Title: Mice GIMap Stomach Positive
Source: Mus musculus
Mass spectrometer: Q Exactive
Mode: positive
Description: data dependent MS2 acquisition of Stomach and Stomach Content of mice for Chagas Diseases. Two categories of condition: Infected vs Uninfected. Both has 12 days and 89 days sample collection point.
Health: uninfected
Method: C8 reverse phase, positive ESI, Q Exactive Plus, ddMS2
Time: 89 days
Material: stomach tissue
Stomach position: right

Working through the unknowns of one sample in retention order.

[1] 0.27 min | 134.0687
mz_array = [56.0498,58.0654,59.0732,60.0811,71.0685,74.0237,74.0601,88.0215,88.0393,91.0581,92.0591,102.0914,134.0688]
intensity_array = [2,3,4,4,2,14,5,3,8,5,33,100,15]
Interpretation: The ion is C5H9N3Na+. Another ion of the same compound would help confirm this.

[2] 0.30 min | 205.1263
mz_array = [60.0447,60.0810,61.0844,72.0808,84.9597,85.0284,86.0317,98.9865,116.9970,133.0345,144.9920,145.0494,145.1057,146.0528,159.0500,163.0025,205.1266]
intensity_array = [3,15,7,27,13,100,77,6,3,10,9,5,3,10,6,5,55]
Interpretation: The ion is C9H18NO4+. What was isolated is the M+1 isotope of that ion.

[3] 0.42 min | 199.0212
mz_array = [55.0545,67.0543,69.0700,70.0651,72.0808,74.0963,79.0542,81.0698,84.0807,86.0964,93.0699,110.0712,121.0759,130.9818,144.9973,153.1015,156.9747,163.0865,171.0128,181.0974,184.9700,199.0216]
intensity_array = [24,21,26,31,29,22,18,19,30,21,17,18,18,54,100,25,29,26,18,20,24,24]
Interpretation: Losses from the precursor: C3H6 to 156.9747.

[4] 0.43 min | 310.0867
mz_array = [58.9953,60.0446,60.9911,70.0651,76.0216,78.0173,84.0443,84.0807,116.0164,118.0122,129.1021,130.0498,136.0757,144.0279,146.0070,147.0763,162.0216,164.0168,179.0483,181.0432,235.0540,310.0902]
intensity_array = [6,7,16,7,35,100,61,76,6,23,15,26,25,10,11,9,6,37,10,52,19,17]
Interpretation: Losses from the precursor: C2H5NO2 to 235.0540, C5H7NO3 to 181.0432. Low-mass fragments fit 147.0763 C5H11N2O3+, 136.0757 C8H10NO+, 130.0498 C5H8NO3+, 129.1021 C6H13N2O+, 84.0807 C5H10N+, 84.0443 C4H6NO+, 70.0651 C4H8N+, 60.0446 C2H6NO+.

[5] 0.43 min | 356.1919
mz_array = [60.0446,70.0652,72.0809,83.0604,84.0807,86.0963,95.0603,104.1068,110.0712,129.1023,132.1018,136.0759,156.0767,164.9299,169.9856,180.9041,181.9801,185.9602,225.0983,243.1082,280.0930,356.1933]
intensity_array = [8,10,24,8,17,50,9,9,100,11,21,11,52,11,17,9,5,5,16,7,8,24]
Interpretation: Ion C15H26N5O5+, likely [M+H]+ of C15H25N5O5; structure open.
Peak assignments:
356.1933: C15H26N5O5+ (precursor)
243.1082: C9H15N4O4+
225.0983: C9H13N4O3+
156.0767: C6H10N3O2+
136.0759: C8H10NO+
132.1018: C6H14NO2+
129.1023: C6H13N2O+
110.0712: C5H8N3+
104.1068: C5H14NO+
95.0603: C5H7N2+
86.0963: C5H12N+
84.0807: C5H10N+
83.0604: C4H7N2+
72.0809: C4H10N+
70.0652: C4H8N+
60.0446: C2H6NO+

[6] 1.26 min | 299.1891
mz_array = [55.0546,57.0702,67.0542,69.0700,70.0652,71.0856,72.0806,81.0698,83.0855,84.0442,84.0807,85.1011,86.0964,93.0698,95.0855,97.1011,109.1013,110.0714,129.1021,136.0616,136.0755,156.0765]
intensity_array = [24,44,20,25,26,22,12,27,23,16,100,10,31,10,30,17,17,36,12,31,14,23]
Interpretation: Low-mass fragments fit 136.0755 C8H10NO+, 129.1021 C6H13N2O+, 110.0714 C5H8N3+, 109.1013 C8H13+, 97.1011 C7H13+, 95.0855 C7H11+, 93.0698 C7H9+, 86.0964 C5H12N+, 85.1011 C6H13+, 84.0807 C5H10N+, 84.0442 C4H6NO+, 83.0855 C6H11+, 81.0698 C6H9+, 72.0806 C4H10N+, 71.0856 C5H11+, 70.0652 C4H8N+, 69.0700 C5H9+, 67.0542 C5H7+, 57.0702 C4H9+, 55.0546 C4H7+.

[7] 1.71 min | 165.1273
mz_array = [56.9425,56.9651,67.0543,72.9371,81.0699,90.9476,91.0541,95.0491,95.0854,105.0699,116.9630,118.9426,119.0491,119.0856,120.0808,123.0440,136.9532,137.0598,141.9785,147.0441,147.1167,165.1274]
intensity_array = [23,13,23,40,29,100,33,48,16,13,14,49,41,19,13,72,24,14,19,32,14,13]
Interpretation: Losses from the precursor: H2O to 147.1167, C2H6O to 119.0856. Low-mass fragments fit 147.1167 C11H15+, 120.0808 C8H10N+, 119.0856 C9H11+, 105.0699 C8H9+, 95.0854 C7H11+, 95.0491 C6H7O+, 91.0541 C7H7+, 81.0699 C6H9+, 67.0543 C5H7+.

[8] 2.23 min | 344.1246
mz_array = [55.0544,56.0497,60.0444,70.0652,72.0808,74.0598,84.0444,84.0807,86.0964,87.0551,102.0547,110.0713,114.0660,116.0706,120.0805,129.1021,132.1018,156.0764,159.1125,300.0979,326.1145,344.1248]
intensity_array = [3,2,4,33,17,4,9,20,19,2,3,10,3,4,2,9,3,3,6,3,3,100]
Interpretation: Ion C12H23N3NaO5S+, likely [M+Na]+ of C12H23N3O5S; structure open. Another ion of the same compound would help confirm this.
Peak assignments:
344.1248: C12H23N3NaO5S+ (precursor)
326.1145: C12H21N3NaO4S+
300.0979: C10H19N3NaO4S+
159.1125: C7H15N2O2+
156.0764: C6H10N3O2+
132.1018: C6H14NO2+
129.1021: C6H13N2O+
120.0805: C8H10N+
116.0706: C5H10NO2+
114.0660: C4H8N3O+
110.0713: C5H8N3+
102.0547: C4H8NO2+
87.0551: C3H7N2O+
86.0964: C5H12N+
84.0807: C5H10N+
84.0444: C4H6NO+
74.0598: C3H8NO+
72.0808: C4H10N+
70.0652: C4H8N+
60.0444: C2H6NO+
56.0497: C3H6N+
55.0544: C4H7+

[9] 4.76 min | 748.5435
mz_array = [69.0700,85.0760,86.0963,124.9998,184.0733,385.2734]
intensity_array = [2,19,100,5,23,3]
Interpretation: Low-mass fragments fit 86.0963 C5H12N+, 85.0760 C4H9N2+. Tentative formulas, best first: C40H75N3NaO8+ (100% of fragment height).

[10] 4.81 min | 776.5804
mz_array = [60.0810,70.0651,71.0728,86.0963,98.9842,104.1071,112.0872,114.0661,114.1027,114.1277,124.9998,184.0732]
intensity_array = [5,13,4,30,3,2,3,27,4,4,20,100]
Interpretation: Ion C42H83NO9P+, likely [M+H]+ of C42H82NO9P; structure open.
Peak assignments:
184.0732: C5H15NO4P+
124.9998: C2H6O4P+
86.0963: C5H12N+
70.0651: C4H8N+
60.0810: C3H10N+

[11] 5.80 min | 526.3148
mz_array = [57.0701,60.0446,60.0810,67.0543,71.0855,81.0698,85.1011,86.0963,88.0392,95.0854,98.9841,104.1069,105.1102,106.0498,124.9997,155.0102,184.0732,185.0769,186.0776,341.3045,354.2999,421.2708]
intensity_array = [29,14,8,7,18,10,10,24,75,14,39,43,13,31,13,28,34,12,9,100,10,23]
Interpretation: A weak lead: LPS 18:0, C24H48NO9P, [M+H]+.
Peak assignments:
421.2708: C21H42O6P+
354.2999: C21H40NO3+
341.3045: C21H41O3+
184.0732: C5H15NO4P+
155.0102: C3H8O5P+
124.9997: C2H6O4P+
106.0498: C3H8NO3+
104.1069: C5H14NO+
98.9841: H4O4P+
95.0854: C7H11+
88.0392: C3H6NO2+
86.0963: C5H12N+
85.1011: C6H13+
81.0698: C6H9+
71.0855: C5H11+
67.0543: C5H7+
60.0810: C3H10N+
60.0446: C2H6NO+
57.0701: C4H9+

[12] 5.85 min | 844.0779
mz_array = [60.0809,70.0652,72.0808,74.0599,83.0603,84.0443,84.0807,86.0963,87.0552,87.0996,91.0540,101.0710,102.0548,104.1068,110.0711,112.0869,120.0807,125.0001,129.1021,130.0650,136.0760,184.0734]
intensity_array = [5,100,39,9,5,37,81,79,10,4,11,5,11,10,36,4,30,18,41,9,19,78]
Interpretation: Low-mass fragments fit 136.0760 C8H10NO+, 130.0650 C9H8N+, 129.1021 C6H13N2O+, 120.0807 C8H10N+, 110.0711 C5H8N3+, 104.1068 C5H14NO+, 102.0548 C4H8NO2+, 91.0540 C7H7+, 87.0552 C3H7N2O+, 86.0963 C5H12N+, 84.0807 C5H10N+, 84.0443 C4H6NO+, 83.0603 C4H7N2+, 74.0599 C3H8NO+, 72.0808 C4H10N+, 70.0652 C4H8N+, 60.0809 C3H10N+.

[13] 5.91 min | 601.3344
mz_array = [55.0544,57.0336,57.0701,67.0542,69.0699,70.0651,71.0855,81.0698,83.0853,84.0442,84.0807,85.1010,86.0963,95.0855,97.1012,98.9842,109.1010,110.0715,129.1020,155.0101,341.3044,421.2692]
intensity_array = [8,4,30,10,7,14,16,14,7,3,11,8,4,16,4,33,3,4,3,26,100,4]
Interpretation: Low-mass fragments fit 95.0855 C7H11+, 85.1010 C6H13+, 84.0807 C5H10N+, 83.0853 C6H11+, 81.0698 C6H9+, 71.0855 C5H11+, 70.0651 C4H8N+, 69.0699 C5H9+, 67.0542 C5H7+, 57.0701 C4H9+, 55.0544 C4H7+.

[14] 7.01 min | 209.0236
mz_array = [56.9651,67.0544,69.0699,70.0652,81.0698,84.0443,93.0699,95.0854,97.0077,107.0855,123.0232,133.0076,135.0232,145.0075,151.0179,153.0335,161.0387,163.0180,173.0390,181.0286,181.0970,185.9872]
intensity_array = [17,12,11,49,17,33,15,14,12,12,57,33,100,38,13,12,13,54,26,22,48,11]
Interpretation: Losses from the precursor: CH2O2 to 163.0180, CH2O2 + H2O to 145.0075, C2H2O3 to 135.0232, C3H2O3 to 123.0232. Low-mass fragments fit 84.0443 C4H6NO+, 70.0652 C4H8N+.

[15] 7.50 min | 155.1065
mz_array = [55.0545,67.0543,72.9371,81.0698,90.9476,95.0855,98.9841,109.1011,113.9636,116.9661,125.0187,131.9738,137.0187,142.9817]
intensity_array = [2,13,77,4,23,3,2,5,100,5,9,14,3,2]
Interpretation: Ion C9H15O2+, likely [M+H]+ of C9H14O2; structure open. Much of the strong signal is not assigned to this ion.
